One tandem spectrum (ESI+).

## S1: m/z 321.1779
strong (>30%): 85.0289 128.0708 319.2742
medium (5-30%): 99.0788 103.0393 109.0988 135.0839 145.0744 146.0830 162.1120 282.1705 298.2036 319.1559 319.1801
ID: Small ions: 128.0708 C6H10NO2+, 103.0393 C4H7O3+, 85.0289 C4H5O2+. No formula scored well. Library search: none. Retention time: 206 s.

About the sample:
Sample origin: Homo sapiens
Mass spectrometer: maXis
Preparation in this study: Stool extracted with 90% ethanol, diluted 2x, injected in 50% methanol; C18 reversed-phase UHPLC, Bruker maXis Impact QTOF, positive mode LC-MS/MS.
Sample: cesarean delivery: No; extract: 90% ethanol; material: stool; treatment: antibiotic use: Never; clinical group: rotavirus vaccine responder
Project: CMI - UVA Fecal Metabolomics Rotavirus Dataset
Keywords: CMI, GNPS, Fecal, Metabolomics
